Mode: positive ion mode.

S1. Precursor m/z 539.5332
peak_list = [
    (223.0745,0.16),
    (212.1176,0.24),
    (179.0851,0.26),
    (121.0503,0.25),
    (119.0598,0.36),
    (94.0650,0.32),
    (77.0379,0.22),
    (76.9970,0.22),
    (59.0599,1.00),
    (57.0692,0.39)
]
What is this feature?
By mass alone: 94.0650 C6H8N+, 59.0599 C2H7N2+. Formula: undetermined. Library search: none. RT = 1214 s

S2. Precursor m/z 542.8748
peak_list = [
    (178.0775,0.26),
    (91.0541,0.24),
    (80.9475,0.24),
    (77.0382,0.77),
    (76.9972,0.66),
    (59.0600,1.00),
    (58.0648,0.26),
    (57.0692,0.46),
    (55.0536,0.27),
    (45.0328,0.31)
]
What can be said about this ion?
By mass alone: 91.0541 C7H7+, 77.0382 C6H5+, 59.0600 C2H7N2+, 58.0648 C3H8N+. Possible markers: 91.0541 (benzyl or tropylium). Formula: undetermined. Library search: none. RT = 1223 s

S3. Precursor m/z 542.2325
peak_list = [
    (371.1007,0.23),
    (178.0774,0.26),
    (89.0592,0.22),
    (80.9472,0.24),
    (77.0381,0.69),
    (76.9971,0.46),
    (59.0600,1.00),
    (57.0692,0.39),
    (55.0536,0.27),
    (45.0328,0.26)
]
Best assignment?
By mass alone: 59.0600 C2H7N2+. Formula: undetermined. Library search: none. RT = 1209 s

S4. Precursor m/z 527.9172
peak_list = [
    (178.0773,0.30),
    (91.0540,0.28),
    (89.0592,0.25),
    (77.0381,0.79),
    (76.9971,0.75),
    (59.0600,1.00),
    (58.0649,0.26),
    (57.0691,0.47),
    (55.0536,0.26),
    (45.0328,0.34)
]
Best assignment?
By mass alone: 91.0540 C7H7+, 59.0600 C2H7N2+, 58.0649 C3H8N+. Possible markers: 91.0540 (benzyl or tropylium). Formula: undetermined. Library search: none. RT = 1225 s

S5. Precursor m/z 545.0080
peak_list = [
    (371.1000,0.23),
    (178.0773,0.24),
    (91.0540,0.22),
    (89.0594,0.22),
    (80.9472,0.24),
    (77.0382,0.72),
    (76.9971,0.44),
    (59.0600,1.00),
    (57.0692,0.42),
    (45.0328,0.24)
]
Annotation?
By mass alone: 91.0540 C7H7+, 89.0594 C4H9O2+, 59.0600 C2H7N2+. Possible markers: 91.0540 (benzyl or tropylium), 89.0594 (polyethylene glycol unit). Formula: undetermined. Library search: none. RT = 1212 s

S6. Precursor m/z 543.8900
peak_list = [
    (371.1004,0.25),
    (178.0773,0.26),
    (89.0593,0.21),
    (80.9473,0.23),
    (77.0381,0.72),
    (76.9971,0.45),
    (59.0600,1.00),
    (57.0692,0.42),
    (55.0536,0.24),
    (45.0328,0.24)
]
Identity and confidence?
By mass alone: 89.0593 C4H9O2+, 59.0600 C2H7N2+. Possible markers: 89.0593 (polyethylene glycol unit). Formula: undetermined. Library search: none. RT = 1210 s

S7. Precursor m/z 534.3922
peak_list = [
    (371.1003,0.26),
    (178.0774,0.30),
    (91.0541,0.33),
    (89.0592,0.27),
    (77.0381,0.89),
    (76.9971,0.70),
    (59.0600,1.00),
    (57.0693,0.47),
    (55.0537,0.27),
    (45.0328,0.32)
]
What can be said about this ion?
By mass alone: 91.0541 C7H7+, 59.0600 C2H7N2+. Possible markers: 91.0541 (benzyl or tropylium). Formula: undetermined. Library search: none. RT = 1222 s

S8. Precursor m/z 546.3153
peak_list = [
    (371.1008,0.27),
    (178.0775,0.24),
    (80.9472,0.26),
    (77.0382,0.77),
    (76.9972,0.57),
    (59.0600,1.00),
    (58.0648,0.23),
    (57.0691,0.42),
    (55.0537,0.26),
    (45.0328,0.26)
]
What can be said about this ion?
By mass alone: 77.0382 C6H5+, 59.0600 C2H7N2+, 58.0648 C3H8N+. Formula: undetermined. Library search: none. RT = 1217 s

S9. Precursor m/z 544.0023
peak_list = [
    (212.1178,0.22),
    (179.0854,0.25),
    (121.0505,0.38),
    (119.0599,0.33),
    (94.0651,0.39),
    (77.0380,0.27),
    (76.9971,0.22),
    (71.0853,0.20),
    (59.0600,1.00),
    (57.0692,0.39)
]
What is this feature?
By mass alone: 94.0651 C6H8N+, 71.0853 C5H11+, 59.0600 C2H7N2+. Formula: undetermined. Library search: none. RT = 1215 s

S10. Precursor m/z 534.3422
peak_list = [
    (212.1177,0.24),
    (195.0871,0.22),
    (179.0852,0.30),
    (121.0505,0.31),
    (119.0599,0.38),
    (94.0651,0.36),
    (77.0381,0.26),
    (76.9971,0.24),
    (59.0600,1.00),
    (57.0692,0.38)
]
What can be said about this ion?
By mass alone: 94.0651 C6H8N+, 59.0600 C2H7N2+. Formula: undetermined. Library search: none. RT = 1208 s

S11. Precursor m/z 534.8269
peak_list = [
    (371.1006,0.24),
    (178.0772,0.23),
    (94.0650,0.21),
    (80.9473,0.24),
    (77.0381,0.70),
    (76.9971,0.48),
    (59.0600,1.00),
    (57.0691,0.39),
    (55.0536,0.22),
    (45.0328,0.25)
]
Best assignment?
By mass alone: 94.0650 C6H8N+, 59.0600 C2H7N2+. Formula: undetermined. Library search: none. RT = 1211 s

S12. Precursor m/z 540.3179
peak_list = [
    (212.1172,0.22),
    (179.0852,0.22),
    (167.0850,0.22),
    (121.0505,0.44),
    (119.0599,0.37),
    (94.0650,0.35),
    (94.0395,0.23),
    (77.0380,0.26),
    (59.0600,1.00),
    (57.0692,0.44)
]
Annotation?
By mass alone: 94.0650 C6H8N+, 59.0600 C2H7N2+. Formula: undetermined. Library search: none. RT = 1210 s

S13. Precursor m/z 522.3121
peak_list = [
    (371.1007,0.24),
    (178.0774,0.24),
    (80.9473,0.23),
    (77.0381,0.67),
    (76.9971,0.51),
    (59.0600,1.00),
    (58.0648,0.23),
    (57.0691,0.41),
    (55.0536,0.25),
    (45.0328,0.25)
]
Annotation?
By mass alone: 59.0600 C2H7N2+, 58.0648 C3H8N+. Formula: undetermined. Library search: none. RT = 1214 s

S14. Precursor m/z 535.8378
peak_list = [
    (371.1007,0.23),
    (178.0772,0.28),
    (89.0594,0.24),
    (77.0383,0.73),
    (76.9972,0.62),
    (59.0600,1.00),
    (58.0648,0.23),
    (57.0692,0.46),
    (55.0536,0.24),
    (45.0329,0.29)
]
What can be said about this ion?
By mass alone: 89.0594 C4H9O2+, 77.0383 C6H5+, 59.0600 C2H7N2+, 58.0648 C3H8N+. Possible markers: 89.0594 (polyethylene glycol unit). Formula: undetermined. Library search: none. RT = 1221 s

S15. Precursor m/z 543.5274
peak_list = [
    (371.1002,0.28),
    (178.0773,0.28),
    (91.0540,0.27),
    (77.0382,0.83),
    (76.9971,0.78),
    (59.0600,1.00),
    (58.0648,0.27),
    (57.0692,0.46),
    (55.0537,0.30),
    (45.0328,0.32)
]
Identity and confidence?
By mass alone: 91.0540 C7H7+, 77.0382 C6H5+, 59.0600 C2H7N2+, 58.0648 C3H8N+. Possible markers: 91.0540 (benzyl or tropylium). Formula: undetermined. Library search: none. RT = 1227 s

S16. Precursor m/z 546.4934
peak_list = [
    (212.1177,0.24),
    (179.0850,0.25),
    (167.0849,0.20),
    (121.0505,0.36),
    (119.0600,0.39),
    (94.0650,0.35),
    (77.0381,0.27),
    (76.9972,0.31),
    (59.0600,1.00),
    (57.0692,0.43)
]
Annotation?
By mass alone: 119.0600 C7H7N2+, 94.0650 C6H8N+, 59.0600 C2H7N2+. Formula: undetermined. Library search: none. RT = 1224 s

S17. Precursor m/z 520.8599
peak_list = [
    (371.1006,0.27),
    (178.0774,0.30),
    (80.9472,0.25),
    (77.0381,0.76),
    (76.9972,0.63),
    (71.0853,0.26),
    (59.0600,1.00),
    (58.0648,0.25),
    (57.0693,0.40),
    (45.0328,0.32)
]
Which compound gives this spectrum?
By mass alone: 71.0853 C5H11+, 59.0600 C2H7N2+, 58.0648 C3H8N+. Formula: undetermined. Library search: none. RT = 1218 s

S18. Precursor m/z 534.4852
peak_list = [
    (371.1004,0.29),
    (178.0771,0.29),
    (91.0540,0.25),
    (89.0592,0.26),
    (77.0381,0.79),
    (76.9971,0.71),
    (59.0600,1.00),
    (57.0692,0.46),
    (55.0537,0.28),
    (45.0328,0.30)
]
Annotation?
By mass alone: 91.0540 C7H7+, 59.0600 C2H7N2+. Possible markers: 91.0540 (benzyl or tropylium). Formula: undetermined. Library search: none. RT = 1228 s

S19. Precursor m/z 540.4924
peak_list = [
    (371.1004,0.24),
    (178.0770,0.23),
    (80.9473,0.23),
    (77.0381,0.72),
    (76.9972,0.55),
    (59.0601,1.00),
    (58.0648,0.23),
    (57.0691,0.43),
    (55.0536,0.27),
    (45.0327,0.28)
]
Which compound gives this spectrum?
By mass alone: 59.0601 C2H7N2+, 58.0648 C3H8N+. Formula: undetermined. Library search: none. RT = 1218 s

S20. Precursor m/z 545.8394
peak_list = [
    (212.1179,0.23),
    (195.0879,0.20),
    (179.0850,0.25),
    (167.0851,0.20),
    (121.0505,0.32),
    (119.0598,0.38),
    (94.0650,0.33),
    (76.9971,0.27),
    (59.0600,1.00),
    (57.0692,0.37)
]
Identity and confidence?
By mass alone: 94.0650 C6H8N+, 59.0600 C2H7N2+. Formula: undetermined. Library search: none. RT = 1221 s

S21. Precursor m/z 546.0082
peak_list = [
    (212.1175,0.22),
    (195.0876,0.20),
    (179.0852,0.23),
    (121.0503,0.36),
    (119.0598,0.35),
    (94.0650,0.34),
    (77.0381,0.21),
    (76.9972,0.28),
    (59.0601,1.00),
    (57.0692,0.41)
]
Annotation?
By mass alone: 94.0650 C6H8N+, 59.0601 C2H7N2+. Formula: undetermined. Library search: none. RT = 1227 s

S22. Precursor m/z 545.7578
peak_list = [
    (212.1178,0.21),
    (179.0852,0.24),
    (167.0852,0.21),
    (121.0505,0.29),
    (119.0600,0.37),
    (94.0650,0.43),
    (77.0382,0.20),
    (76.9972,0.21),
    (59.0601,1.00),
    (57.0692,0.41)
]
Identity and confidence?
By mass alone: 119.0600 C7H7N2+, 94.0650 C6H8N+, 77.0382 C6H5+, 59.0601 C2H7N2+. Formula: undetermined. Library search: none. RT = 1209 s

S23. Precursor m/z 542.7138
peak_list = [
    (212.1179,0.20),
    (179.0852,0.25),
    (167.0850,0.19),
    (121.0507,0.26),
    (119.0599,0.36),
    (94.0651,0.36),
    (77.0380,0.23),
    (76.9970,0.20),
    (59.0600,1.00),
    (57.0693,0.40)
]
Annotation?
By mass alone: 94.0651 C6H8N+, 59.0600 C2H7N2+. Formula: undetermined. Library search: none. RT = 1212 s

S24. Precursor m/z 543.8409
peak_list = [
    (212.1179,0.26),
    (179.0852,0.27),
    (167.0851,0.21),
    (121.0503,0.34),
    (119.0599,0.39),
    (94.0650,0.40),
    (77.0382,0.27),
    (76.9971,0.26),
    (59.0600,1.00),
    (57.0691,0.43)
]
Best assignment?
By mass alone: 94.0650 C6H8N+, 77.0382 C6H5+, 59.0600 C2H7N2+. Formula: undetermined. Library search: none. RT = 1220 s

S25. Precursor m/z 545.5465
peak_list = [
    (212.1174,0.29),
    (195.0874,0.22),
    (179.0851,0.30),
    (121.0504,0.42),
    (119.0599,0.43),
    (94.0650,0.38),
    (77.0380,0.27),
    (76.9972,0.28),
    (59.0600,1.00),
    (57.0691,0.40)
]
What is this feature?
By mass alone: 94.0650 C6H8N+, 59.0600 C2H7N2+. Formula: undetermined. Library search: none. RT = 1223 s

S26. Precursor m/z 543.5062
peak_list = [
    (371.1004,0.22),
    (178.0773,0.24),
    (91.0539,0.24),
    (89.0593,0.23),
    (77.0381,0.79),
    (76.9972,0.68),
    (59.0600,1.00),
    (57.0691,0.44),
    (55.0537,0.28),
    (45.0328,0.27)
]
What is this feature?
By mass alone: 91.0539 C7H7+, 89.0593 C4H9O2+, 59.0600 C2H7N2+. Possible markers: 91.0539 (benzyl or tropylium), 89.0593 (polyethylene glycol unit). Formula: undetermined. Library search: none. RT = 1224 s

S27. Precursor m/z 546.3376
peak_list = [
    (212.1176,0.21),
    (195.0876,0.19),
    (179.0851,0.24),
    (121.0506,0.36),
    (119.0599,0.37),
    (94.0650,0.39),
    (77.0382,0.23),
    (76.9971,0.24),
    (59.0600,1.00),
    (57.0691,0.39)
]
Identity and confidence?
By mass alone: 94.0650 C6H8N+, 59.0600 C2H7N2+. Formula: undetermined. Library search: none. RT = 1216 s

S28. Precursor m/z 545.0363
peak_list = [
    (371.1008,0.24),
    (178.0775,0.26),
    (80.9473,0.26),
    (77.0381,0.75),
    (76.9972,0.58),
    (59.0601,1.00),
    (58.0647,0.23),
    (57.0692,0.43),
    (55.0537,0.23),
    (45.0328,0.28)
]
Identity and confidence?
By mass alone: 59.0601 C2H7N2+, 58.0647 C3H8N+. Formula: undetermined. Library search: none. RT = 1220 s

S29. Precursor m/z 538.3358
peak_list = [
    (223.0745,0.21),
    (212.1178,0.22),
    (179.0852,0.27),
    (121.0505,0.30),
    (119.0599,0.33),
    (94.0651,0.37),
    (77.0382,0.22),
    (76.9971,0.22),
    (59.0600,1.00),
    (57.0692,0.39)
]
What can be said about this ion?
By mass alone: 94.0651 C6H8N+, 77.0382 C6H5+, 59.0600 C2H7N2+. Formula: undetermined. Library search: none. RT = 1207 s

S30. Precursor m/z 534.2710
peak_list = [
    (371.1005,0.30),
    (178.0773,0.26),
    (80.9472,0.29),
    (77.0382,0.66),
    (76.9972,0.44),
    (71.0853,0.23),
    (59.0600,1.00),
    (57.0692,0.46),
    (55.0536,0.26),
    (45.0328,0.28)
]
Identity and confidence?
By mass alone: 77.0382 C6H5+, 71.0853 C5H11+, 59.0600 C2H7N2+. Formula: undetermined. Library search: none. RT = 1208 s

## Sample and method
Source given for the study: Water
Method: pre-defined method, reversed-phase LC-HRMS
Material: drinking water passive sampler extract
